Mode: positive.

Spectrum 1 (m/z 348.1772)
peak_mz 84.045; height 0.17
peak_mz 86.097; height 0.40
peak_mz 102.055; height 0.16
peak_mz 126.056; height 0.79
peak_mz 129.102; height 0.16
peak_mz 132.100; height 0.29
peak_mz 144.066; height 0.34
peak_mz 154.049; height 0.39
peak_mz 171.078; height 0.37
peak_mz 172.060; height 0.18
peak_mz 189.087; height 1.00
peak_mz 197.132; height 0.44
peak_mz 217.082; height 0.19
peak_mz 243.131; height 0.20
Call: [M+H]+ of C14H25N3O7; a weak lead is Ser-Glu-Ile, CCC(C)C(NC(=O)C(CCC(=O)O)NC(=O)C(N)CO)C(=O)O or something close to it. Confidence 0.51. Retention 51 s.
Candidates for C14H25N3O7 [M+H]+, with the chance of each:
Ser-Glu-Leu, CC(C)CC(NC(=O)C(CCC(=O)O)NC(=O)C(N)CO)C(=O)O: 12%
Ser-Glu-Ile, CCC(C)C(NC(=O)C(CCC(=O)O)NC(=O)C(N)CO)C(=O)O: 10%
something else: 78%
Peak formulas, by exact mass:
m/z 84.045 C4H6NO+
m/z 86.097 C5H12N+
m/z 102.055 C4H8NO2+
m/z 126.056 C6H8NO2+
m/z 129.102 C6H13N2O+
m/z 144.066 C6H10NO3+
m/z 154.049 C7H8NO3+
m/z 171.078 C7H11N2O3+
m/z 172.060 C7H10NO4+
m/z 189.087 C7H13N2O4+
m/z 217.082 C8H13N2O5+

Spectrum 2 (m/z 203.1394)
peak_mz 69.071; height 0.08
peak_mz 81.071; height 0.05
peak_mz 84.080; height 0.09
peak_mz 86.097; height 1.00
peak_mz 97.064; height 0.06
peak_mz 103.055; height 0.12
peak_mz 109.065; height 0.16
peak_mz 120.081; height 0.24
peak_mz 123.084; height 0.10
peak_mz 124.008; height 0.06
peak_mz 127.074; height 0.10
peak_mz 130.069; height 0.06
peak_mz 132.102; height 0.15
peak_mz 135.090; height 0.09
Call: C9H19N2O3+; most likely C9H18N2O3 as [M+H]+. No structure assigned. Likely class: Carboxylic acids and derivatives. A better scan would help confirm this. Confidence 0.79. Retention 32 s.
Peak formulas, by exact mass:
m/z 81.071 C6H9+
m/z 84.080 C5H10N+
m/z 86.097 C5H12N+
m/z 97.064 C6H9O+
m/z 103.055 C8H7+
m/z 109.065 C7H9O+ (C2H10N2O2 lost)
m/z 120.081 C8H10N+ (CH9NO3 lost)
m/z 132.102 C6H14NO2+ (C3H5NO lost)

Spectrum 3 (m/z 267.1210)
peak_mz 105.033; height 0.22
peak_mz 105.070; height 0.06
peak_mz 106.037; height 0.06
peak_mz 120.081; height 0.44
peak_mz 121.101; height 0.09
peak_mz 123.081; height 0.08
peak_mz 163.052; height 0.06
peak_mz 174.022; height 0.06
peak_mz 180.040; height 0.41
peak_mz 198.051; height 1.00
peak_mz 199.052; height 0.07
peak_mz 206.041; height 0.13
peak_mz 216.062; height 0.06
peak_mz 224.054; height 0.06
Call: Small ions: 121.101 C9H13+, 120.081 C8H10N+, 105.070 C8H9+. No confident formula. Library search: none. Retention 92 s.

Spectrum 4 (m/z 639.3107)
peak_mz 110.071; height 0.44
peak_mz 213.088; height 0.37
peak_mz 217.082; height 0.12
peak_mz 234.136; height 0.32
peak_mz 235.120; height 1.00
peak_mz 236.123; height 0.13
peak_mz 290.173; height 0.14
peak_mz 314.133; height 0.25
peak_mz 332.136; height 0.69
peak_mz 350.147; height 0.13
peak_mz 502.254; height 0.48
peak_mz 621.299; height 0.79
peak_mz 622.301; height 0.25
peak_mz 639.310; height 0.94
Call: Neutral losses: H2O to 621.299. No confident formula. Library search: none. Retention 75 s.

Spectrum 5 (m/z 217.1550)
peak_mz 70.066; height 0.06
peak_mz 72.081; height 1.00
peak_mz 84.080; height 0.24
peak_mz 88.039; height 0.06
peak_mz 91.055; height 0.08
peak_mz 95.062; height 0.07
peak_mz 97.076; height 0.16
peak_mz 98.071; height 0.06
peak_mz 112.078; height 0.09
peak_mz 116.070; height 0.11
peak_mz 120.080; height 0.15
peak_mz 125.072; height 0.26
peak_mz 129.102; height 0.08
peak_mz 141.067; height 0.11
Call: C10H21N2O3+; most likely C10H20N2O3 as [M+H]+. No structure assigned. Confidence 0.81. Retention 25 s.
Candidates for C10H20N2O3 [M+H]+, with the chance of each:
Valylvaline, CC(C)C(N)C(=O)NC(C(=O)O)C(C)C: 10%
2-(2-aminopentanoylamino)-3-methylbutanoic acid, CCCC(N)C(=O)NC(C(=O)O)C(C)C: 4%
something else: 86%
Peak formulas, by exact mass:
m/z 72.081 C4H10N+
m/z 84.080 C5H10N+
m/z 88.039 C3H6NO2+
m/z 91.055 C7H7+
m/z 97.076 C5H9N2+
m/z 116.070 C5H10NO2+
m/z 120.080 C8H10N+ (C2H11NO3 lost)
m/z 129.102 C6H13N2O+ (C4H8O2 lost)

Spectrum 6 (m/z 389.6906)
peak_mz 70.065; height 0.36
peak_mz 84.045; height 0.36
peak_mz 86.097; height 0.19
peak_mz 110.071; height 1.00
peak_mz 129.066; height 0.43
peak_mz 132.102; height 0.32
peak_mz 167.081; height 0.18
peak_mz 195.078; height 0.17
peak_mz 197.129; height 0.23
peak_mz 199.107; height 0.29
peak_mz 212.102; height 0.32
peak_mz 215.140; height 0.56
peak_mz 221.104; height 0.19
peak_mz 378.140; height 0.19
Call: Small ions: 132.102 C6H14NO2+, 86.097 C5H12N+, 84.045 C4H6NO+, 70.065 C4H8N+. No confident formula. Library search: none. Retention 59 s.

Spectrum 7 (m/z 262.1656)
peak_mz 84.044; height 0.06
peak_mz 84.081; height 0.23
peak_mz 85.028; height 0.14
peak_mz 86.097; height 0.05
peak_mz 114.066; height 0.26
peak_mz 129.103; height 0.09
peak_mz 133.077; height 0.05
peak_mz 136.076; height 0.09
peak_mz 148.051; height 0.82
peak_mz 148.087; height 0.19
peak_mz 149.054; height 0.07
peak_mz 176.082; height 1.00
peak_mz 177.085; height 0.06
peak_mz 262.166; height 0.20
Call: Small ions: 129.103 C6H13N2O+, 86.097 C5H12N+, 85.028 C4H5O2+, 84.081 C5H10N+, 84.044 C4H6NO+. No confident formula. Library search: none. Retention 22 s.

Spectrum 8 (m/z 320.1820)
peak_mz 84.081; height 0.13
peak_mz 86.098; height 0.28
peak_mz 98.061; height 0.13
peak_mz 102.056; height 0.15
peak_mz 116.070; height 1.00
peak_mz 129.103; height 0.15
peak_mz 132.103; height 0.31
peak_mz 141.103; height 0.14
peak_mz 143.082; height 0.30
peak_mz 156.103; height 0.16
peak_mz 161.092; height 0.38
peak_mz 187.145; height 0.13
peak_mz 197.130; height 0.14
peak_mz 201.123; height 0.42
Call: C13H26N3O6+; most likely C13H25N3O6 as [M+H]+. No structure assigned. Confidence 0.87. Retention 44 s.
Candidates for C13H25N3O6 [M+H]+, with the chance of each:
Ser-Thr-Ile, CCC(C)C(NC(=O)C(NC(=O)C(N)CO)C(C)O)C(=O)O: 14%
Ser-Thr-Leu, CC(C)CC(NC(=O)C(NC(=O)C(N)CO)C(C)O)C(=O)O: 10%
something else: 76%
Peak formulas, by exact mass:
m/z 84.081 C5H10N+
m/z 98.061 C5H8NO+
m/z 102.056 C4H8NO2+
m/z 116.070 C5H10NO2+
m/z 129.103 C6H13N2O+
m/z 132.103 C6H14NO2+
m/z 141.103 C7H13N2O+
m/z 143.082 C6H11N2O2+
m/z 156.103 C8H14NO2+
m/z 161.092 C6H13N2O3+
m/z 197.130 C10H17N2O2+
m/z 201.123 C9H17N2O3+

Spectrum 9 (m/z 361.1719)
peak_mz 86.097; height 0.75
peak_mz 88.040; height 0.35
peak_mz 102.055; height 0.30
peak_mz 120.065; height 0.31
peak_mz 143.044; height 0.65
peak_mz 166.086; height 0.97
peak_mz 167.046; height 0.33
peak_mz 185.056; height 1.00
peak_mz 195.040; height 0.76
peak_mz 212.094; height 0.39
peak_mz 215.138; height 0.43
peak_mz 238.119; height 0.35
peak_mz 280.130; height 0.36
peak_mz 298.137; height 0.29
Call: [M+H]+ of C14H24N4O7; a weak lead is Asn-Asp-Leu, CC(C)CC(NC(=O)C(CC(=O)O)NC(=O)C(N)CC(N)=O)C(=O)O or something close to it. Confidence 0.52. Retention 36 s.
Candidates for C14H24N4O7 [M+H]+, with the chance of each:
Asn-Asp-Leu, CC(C)CC(NC(=O)C(CC(=O)O)NC(=O)C(N)CC(N)=O)C(=O)O: 39%
Asn-Asp-Ile, CCC(C)C(NC(=O)C(CC(=O)O)NC(=O)C(N)CC(N)=O)C(=O)O: 3%
something else: 58%
Peak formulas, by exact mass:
m/z 86.097 C5H12N+
m/z 88.040 C3H6NO2+
m/z 102.055 C4H8NO2+
m/z 120.065 C4H10NO3+
m/z 143.044 C5H7N2O3+
m/z 166.086 C9H12NO2+
m/z 167.046 C7H7N2O3+
m/z 185.056 C7H9N2O4+
m/z 195.040 C8H7N2O4+
m/z 212.094 C13H12N2O+•
m/z 215.138 C10H19N2O3+
m/z 238.119 C11H16N3O3+
m/z 280.130 C13H18N3O4+ (CH7NO3 lost)

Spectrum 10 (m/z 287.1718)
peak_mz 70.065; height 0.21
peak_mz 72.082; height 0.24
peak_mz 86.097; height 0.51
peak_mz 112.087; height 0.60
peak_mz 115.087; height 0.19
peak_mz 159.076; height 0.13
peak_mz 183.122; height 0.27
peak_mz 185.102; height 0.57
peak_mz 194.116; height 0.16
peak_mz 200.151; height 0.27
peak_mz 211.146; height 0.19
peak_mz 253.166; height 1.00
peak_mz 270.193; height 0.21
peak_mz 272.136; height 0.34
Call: Small ions: 159.076 C6H11N2O3+, 115.087 C5H11N2O+, 86.097 C5H12N+, 72.082 C4H10N+, 70.065 C4H8N+. Tentative formulas, best first: C12H23N4O4+, score 0.15. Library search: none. Retention 78 s.

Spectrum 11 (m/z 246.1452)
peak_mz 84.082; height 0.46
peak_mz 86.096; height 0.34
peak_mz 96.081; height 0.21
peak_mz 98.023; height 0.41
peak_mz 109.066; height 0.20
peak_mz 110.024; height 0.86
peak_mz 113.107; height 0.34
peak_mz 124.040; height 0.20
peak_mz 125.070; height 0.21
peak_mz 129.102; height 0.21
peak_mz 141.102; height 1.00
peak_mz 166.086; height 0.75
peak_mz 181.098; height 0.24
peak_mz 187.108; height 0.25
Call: [M+H]+ of C10H19N3O4; a weak lead is Asn-Leu, CC(C)CC(NC(=O)C(N)CC(N)=O)C(=O)O or something close to it. Confidence 0.60. Retention 31 s.
Candidates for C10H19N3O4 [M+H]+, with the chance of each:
Asn-Leu, CC(C)CC(NC(=O)C(N)CC(N)=O)C(=O)O: 60%
Asparaginyl-Isoleucine, CCC(C)C(NC(=O)C(N)CC(N)=O)C(=O)O: 4%
something else: 36%
Peak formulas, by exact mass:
m/z 86.096 C5H12N+
m/z 96.081 C6H10N+
m/z 98.023 C4H4NO2+
m/z 110.024 C5H4NO2+
m/z 113.107 C6H13N2+
m/z 124.040 C6H6NO2+
m/z 129.102 C6H13N2O+
m/z 141.102 C7H13N2O+
m/z 166.086 C9H12NO2+ (CH8N2O2 lost)
m/z 181.098 C9H13N2O2+ (CH7NO2 lost)
m/z 187.108 C8H15N2O3+ (C2H5NO lost)

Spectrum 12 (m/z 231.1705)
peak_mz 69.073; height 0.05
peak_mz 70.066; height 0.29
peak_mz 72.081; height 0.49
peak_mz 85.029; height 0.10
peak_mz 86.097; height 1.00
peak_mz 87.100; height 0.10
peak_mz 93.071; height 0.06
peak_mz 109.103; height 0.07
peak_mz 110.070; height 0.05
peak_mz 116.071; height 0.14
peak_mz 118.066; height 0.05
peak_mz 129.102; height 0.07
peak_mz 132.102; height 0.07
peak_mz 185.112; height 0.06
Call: [M+H]+ of C11H22N2O3; a weak lead is H-Ile-Val-OH, CCC(C)C(N)C(=O)NC(C(=O)O)C(C)C or something close to it. Likely class: Carboxylic acids and derivatives. Confidence 0.57. Retention 51 s.
Candidates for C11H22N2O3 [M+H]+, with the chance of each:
H-Ile-Val-OH, CCC(C)C(N)C(=O)NC(C(=O)O)C(C)C: 11%
Leucylvaline, CC(C)CC(N)C(=O)NC(C(=O)O)C(C)C: 9%
something else: 80%
Peak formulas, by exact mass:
m/z 70.066 C4H8N+
m/z 72.081 C4H10N+
m/z 85.029 C4H5O2+
m/z 86.097 C5H12N+
m/z 116.071 C5H10NO2+
m/z 118.066 C8H8N+
m/z 129.102 C6H13N2O+
m/z 132.102 C6H14NO2+ (C5H9NO lost)

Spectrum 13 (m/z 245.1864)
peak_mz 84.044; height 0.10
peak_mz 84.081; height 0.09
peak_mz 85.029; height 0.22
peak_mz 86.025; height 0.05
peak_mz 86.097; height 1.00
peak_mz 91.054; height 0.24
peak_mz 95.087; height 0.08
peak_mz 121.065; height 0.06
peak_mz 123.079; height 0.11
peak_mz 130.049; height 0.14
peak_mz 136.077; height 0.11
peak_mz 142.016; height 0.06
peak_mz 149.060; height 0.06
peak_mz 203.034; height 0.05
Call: Tentative composition C12H25N2O3+. Confidence 0.55. Retention 107 s.
Peak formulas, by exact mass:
m/z 84.044 C4H6NO+
m/z 84.081 C5H10N+
m/z 85.029 C4H5O2+
m/z 86.097 C5H12N+
m/z 91.054 C7H7+
m/z 121.065 C8H9O+
m/z 130.049 C5H8NO3+

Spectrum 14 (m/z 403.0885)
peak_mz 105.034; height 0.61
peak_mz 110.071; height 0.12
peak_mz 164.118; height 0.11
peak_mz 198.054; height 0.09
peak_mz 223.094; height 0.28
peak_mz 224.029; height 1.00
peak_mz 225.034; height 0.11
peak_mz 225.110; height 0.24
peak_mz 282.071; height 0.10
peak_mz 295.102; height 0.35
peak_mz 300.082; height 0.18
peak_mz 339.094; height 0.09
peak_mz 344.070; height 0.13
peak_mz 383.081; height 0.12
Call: Neutral losses: HF to 383.081. Small ions: 110.071 C5H8N3+. No confident formula. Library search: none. Retention 90 s.

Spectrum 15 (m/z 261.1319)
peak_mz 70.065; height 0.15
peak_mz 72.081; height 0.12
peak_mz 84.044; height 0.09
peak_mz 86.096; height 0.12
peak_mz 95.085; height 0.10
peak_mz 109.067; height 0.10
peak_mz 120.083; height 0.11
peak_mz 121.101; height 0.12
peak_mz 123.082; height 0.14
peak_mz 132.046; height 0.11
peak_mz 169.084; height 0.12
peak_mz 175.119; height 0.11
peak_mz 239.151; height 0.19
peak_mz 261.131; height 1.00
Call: Small ions: 121.101 C9H13+, 86.096 C5H12N+, 84.044 C4H6NO+, 72.081 C4H10N+, 70.065 C4H8N+. No confident formula. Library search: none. Retention 63 s.

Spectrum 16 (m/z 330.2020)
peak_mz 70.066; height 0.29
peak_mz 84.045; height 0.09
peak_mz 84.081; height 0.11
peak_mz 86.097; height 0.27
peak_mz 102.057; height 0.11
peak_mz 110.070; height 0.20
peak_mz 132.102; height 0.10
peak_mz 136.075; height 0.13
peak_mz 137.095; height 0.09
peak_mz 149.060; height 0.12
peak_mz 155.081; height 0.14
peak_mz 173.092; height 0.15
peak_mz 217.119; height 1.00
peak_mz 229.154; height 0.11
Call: Tentative composition C15H28N3O5+. Confidence 0.55. Retention 74 s.
Candidates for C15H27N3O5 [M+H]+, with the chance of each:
Ile-Pro-Thr, CCC(C)C(N)C(=O)N1CCCC1C(=O)NC(C(=O)O)C(C)O: 20%
Leu-Pro-Thr, CC(C)CC(N)C(=O)N1CCCC1C(=O)NC(C(=O)O)C(C)O: 8%
Leu-Thr-Pro, CC(C)CC(N)C(=O)NC(C(=O)N1CCCC1C(=O)O)C(C)O: 6%
something else: 66%
Peak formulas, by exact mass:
m/z 70.066 C4H8N+
m/z 84.045 C4H6NO+
m/z 84.081 C5H10N+
m/z 86.097 C5H12N+
m/z 132.102 C6H14NO2+
m/z 136.075 C8H10NO+
m/z 137.095 C9H13O+
m/z 149.060 C9H9O2+
m/z 155.081 C7H11N2O2+
m/z 173.092 C7H13N2O3+
m/z 217.119 C9H17N2O4+
m/z 229.154 C11H21N2O3+

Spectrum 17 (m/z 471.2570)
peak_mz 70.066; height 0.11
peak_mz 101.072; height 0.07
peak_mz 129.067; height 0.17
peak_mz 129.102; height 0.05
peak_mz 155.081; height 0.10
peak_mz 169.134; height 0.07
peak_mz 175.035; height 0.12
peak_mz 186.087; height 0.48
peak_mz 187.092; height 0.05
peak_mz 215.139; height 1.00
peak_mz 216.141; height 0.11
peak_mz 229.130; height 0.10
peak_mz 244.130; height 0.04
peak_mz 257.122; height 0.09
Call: Tentative composition C20H35N6O7+. This spectrum alone may not be enough to confirm it. Confidence 0.52. Retention 74 s.
Peak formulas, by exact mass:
m/z 70.066 C4H8N+
m/z 101.072 C4H9N2O+
m/z 129.102 C6H13N2O+
m/z 155.081 C7H11N2O2+
m/z 169.134 C9H17N2O+
m/z 186.087 C7H12N3O3+
m/z 215.139 C10H19N2O3+
m/z 229.130 C9H17N4O3+
m/z 244.130 C10H18N3O4+

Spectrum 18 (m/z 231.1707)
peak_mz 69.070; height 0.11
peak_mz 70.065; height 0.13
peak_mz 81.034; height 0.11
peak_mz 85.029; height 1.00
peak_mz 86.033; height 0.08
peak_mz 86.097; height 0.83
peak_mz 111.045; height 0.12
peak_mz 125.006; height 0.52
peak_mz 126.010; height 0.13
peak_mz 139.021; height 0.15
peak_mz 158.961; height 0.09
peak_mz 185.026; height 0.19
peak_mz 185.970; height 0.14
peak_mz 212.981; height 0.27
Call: Tentative composition C11H23N2O3+. Confidence 0.63. Retention 41 s.
Peak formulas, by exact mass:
m/z 69.070 C5H9+
m/z 70.065 C4H8N+
m/z 81.034 C5H5O+
m/z 85.029 C4H5O2+
m/z 86.097 C5H12N+
m/z 111.045 C6H7O2+

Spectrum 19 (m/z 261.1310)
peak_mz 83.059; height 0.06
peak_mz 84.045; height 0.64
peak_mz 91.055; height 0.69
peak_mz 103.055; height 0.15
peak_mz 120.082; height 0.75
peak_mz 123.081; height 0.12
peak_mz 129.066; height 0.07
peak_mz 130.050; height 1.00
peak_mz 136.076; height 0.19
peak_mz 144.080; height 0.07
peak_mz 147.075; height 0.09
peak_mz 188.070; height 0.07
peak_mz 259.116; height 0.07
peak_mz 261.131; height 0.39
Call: Small ions: 136.076 C8H10NO+, 129.066 C5H9N2O2+, 120.082 C8H10N+, 103.055 C8H7+, 91.055 C7H7+, 84.045 C4H6NO+. No confident formula. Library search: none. Retention 105 s.

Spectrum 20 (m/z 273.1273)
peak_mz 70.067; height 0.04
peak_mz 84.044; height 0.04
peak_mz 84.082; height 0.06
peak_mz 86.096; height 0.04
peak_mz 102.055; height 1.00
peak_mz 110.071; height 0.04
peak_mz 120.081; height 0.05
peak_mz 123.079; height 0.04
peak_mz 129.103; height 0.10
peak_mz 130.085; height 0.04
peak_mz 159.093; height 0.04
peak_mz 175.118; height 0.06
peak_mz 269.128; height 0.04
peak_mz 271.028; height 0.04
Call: Tentative composition C12H21N2O3S+. Confidence 0.55. Retention 39 s.
Peak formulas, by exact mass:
m/z 84.044 C4H6NO+
m/z 84.082 C5H10N+
m/z 102.055 C4H8NO2+
m/z 120.081 C8H10N+
m/z 129.103 C6H13N2O+

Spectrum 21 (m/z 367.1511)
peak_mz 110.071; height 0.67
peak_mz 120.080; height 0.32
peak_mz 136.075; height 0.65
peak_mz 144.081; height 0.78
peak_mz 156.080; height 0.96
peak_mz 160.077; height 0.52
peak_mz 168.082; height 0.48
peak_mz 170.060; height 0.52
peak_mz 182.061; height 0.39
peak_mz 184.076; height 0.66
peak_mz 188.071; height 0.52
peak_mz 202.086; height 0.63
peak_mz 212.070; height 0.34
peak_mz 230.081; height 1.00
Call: Small ions: 144.081 C10H10N+, 120.080 C8H10N+. No confident formula. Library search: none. Retention 27 s.

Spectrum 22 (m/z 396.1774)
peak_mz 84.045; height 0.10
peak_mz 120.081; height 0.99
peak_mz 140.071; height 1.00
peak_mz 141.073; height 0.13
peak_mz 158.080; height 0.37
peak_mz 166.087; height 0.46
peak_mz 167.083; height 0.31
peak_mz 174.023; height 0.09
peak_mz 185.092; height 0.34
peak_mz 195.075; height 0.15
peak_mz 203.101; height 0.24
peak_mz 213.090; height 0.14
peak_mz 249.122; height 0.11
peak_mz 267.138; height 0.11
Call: [M+H]+ of C18H25N3O7; probably Glu-Thr-Phe, CC(O)C(NC(=O)C(N)CCC(=O)O)C(=O)NC(Cc1ccccc1)C(=O)O or a near isomer. Confidence 0.73. Retention 101 s.
Candidates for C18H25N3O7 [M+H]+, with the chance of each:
Glu-Thr-Phe, CC(O)C(NC(=O)C(N)CCC(=O)O)C(=O)NC(Cc1ccccc1)C(=O)O: 73%
something else: 27%
Peak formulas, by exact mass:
m/z 84.045 C4H6NO+
m/z 120.081 C8H10N+
m/z 140.071 C7H10NO2+
m/z 158.080 C7H12NO3+
m/z 166.087 C9H12NO2+
m/z 167.083 C8H11N2O2+
m/z 185.092 C8H13N2O3+
m/z 203.101 C8H15N2O4+
m/z 213.090 C14H13O2+
m/z 249.122 C13H17N2O3+
m/z 267.138 C16H17N3O+•

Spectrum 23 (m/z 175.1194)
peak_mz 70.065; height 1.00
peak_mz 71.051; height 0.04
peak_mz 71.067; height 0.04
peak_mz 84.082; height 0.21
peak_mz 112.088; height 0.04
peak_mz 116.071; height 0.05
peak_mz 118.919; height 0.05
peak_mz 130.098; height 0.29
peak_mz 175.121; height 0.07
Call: [M+H]+ of C6H14N4O2, probably Arginine, NC(N)=NCCCC(N)C(=O)O. Likely class: Carboxylic acids and derivatives. Confidence 0.84. Retention 12 s.
Candidates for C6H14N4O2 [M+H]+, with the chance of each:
Arginine, NC(N)=NCCCC(N)C(=O)O: 84%
something else: 16%
Peak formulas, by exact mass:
m/z 70.065 C4H8N+
m/z 84.082 C5H10N+ (CH5N3O2 lost)
m/z 116.071 C5H10NO2+ (*CCCC(N)C(=O)O)
m/z 130.098 C5H12N3O+ (CH3NO lost)
m/z 175.121 C6H15N4O2+ precursor

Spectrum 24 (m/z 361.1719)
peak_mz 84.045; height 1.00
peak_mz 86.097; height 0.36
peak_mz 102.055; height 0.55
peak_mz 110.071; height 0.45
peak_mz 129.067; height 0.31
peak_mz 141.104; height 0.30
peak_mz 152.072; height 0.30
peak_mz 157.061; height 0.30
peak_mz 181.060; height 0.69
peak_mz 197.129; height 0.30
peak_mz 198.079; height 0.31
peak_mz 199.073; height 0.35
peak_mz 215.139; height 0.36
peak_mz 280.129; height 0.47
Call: [M+H]+ of C14H24N4O7; a weak lead is Asn-Asp-Leu, CC(C)CC(NC(=O)C(CC(=O)O)NC(=O)C(N)CC(N)=O)C(=O)O or something close to it. A better scan would help confirm this. Confidence 0.51. Retention 26 s.
Candidates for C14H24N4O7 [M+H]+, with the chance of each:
Asn-Asp-Leu, CC(C)CC(NC(=O)C(CC(=O)O)NC(=O)C(N)CC(N)=O)C(=O)O: 31%
something else: 69%
Peak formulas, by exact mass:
m/z 84.045 C4H6NO+
m/z 86.097 C5H12N+
m/z 102.055 C4H8NO2+
m/z 110.071 C5H8N3+
m/z 129.067 C5H9N2O2+
m/z 152.072 C8H10NO2+
m/z 157.061 C6H9N2O3+
m/z 181.060 C8H9N2O3+
m/z 197.129 C10H17N2O2+
m/z 198.079 C12H10N2O+•
m/z 199.073 C11H9N3O+•
m/z 215.139 C10H19N2O3+
m/z 280.129 C13H18N3O4+ (CH7NO3 lost)

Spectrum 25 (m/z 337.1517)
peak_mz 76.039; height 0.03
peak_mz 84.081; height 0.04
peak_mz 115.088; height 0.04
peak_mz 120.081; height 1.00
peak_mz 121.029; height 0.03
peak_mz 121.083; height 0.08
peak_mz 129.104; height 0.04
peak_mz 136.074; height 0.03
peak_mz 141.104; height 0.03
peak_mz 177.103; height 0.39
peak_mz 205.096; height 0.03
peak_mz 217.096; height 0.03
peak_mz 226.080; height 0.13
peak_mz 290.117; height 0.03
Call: [M+H]+ of C15H20N4O5; a weak lead is NCC(=O)NC(Cc1ccccc1)C(=O)NCC(=O)NCC(=O)O or something close to it. Confidence 0.63. Retention 49 s.
Candidates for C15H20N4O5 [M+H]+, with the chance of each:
NCC(=O)NC(Cc1ccccc1)C(=O)NCC(=O)NCC(=O)O: 63%
something else: 37%
Peak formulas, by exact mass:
m/z 120.081 C8H10N+
m/z 177.103 C10H13N2O+

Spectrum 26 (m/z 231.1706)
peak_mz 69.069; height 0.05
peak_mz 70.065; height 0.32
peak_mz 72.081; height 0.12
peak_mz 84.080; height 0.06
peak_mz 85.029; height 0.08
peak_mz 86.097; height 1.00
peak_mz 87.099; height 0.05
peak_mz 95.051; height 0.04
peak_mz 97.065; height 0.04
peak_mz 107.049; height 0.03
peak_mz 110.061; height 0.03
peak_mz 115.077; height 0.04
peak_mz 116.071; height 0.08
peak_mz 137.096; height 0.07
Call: [M+H]+ of C11H22N2O3; a weak lead is H-Ile-Val-OH, CCC(C)C(N)C(=O)NC(C(=O)O)C(C)C or something close to it. Confidence 0.56. Retention 49 s.
Candidates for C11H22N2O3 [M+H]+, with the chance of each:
H-Ile-Val-OH, CCC(C)C(N)C(=O)NC(C(=O)O)C(C)C: 11%
Leucylvaline, CC(C)CC(N)C(=O)NC(C(=O)O)C(C)C: 9%
something else: 80%
Peak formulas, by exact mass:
m/z 69.069 C5H9+
m/z 70.065 C4H8N+
m/z 72.081 C4H10N+
m/z 84.080 C5H10N+
m/z 85.029 C4H5O2+
m/z 86.097 C5H12N+
m/z 116.071 C5H10NO2+
m/z 137.096 C9H13O+ (C2H10N2O2 lost)

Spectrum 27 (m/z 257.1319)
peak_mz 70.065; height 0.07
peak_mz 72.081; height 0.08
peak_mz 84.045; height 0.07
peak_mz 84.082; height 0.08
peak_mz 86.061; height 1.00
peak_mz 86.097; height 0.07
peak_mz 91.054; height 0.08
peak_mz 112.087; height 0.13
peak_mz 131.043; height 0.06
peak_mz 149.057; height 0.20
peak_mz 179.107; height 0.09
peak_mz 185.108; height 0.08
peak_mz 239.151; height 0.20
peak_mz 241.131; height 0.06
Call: Small ions: 91.054 C7H7+, 86.097 C5H12N+, 86.061 C4H8NO+, 84.045 C4H6NO+, 72.081 C4H10N+, 70.065 C4H8N+. Tentative formulas, best first: C12H21N2O2S+, score 0.24. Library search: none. Retention 56 s.

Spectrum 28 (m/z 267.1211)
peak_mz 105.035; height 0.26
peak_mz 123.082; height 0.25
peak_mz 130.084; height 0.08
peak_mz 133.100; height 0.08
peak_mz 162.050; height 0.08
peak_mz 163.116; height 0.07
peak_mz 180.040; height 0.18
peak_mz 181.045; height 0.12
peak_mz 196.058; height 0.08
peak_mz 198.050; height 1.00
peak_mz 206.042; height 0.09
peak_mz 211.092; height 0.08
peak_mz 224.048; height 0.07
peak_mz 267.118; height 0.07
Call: Tentative composition C12H20NaO5+. This spectrum alone may not be enough to confirm it. Confidence 0.59. Retention 87 s.
Peak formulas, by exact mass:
m/z 105.035 C7H5O+
m/z 133.100 C10H13+
m/z 267.118 C12H20NaO5+ precursor

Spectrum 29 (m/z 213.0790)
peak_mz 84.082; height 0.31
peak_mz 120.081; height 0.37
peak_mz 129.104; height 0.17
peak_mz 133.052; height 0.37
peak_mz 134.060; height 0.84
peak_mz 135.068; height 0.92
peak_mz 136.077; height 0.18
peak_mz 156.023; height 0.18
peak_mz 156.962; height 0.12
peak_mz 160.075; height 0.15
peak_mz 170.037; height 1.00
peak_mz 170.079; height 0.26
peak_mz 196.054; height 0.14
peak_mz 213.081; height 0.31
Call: C10H14ClN2O+; most likely C10H13ClN2O as [M+H]+. No structure assigned. Retention 40 s.

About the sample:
Organism: Homo sapiens
Instrument: maXis
Method: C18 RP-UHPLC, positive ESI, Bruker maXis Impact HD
Material: feces (swab extract)
Extract: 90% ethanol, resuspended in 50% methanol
Data set: feeding study
MassIVE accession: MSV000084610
